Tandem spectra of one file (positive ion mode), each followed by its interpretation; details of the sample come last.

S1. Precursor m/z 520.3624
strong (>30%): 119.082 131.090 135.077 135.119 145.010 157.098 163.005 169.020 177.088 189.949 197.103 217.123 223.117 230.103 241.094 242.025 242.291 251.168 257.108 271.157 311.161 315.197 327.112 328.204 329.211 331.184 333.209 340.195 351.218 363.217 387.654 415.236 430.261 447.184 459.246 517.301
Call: Ion formula probably C30H50NO6+. Observed at 6.4 min.

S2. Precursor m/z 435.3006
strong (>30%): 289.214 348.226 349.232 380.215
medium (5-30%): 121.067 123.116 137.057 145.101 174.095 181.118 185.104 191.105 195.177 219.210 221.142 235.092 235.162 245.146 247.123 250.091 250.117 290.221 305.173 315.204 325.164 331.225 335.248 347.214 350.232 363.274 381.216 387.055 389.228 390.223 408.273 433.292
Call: Ion formula probably C23H44KN2O3+. This ion alone may not settle the call. Observed at 7.8 min.

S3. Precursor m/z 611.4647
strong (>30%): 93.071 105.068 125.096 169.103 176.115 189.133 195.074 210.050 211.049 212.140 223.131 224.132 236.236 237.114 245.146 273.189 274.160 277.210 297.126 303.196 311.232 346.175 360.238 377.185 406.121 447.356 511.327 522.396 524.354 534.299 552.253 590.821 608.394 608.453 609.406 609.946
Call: Ion formula probably C39H63O5+. A better scan would help confirm this. Observed at 10.5 min.

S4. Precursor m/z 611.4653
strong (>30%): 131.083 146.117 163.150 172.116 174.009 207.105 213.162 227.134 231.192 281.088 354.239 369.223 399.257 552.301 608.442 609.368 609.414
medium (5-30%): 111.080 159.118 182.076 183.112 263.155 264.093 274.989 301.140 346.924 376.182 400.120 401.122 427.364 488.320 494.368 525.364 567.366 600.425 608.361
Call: Ion formula probably C39H63O5+. A better scan would help confirm this. Observed at 10.5 min.

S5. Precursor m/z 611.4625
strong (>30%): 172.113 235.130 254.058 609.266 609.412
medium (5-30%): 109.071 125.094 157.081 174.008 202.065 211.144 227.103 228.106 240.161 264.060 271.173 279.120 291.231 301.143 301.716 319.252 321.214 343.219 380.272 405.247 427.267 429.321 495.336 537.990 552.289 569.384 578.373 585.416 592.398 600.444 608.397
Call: Ion formula probably C39H63O5+. A better scan would help confirm this. Observed at 10.5 min.

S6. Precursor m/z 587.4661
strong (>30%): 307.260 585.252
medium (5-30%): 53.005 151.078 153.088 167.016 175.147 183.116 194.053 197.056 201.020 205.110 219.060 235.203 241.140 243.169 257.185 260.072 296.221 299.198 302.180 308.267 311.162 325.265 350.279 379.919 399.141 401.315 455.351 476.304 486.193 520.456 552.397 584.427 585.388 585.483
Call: Ion formula probably C37H63O5+. A better scan would help confirm this. Observed at 10.9 min.
Peak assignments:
  455.351 = C30H47O3+ loss of C7H16O2
  311.162 = C20H23O3+
  307.260 = C20H35O2+
  299.198 = C20H27O2+
  235.203 = C16H27O+
  183.116 = C14H15+
  175.147 = C13H19+

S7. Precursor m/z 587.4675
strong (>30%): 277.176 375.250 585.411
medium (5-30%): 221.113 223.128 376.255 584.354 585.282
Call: Ion formula probably C35H64NaO5+. This ion alone may not settle the call. Observed at 11.1 min.
Peak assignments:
  375.250 = C21H36NaO4+
  277.176 = C15H26NaO3+
  223.128 = C11H20NaO3+
  221.113 = C11H18NaO3+

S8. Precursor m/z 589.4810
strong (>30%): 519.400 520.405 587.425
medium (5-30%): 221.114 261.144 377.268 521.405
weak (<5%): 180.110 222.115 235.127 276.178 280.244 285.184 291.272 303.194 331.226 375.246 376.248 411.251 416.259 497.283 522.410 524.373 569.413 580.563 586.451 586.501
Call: Ion formula probably C35H66NaO5+. This ion alone may not settle the call. Observed at 11.3 min.
Peak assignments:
  519.400 = C30H56NaO5+ loss of C5H10
  377.268 = C21H38NaO4+
  261.144 = C14H22NaO3+
  221.114 = C11H18NaO3+

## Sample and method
Sample origin: Cyanobacteria
Acquired on: maXis
Preparation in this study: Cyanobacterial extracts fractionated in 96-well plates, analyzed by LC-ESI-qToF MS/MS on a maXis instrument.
Study design: A library of chromatographic fractions from cyanobacteria collections was profiled by LC-MS/MS for molecular networking and natural product discovery. Runs are plate-well fractions plus DMSO and solvent blanks; no treatment comparison is designed.
Method: LC-ESI-qToF MS/MS, maXis
Project: Cyanobacteria
Repository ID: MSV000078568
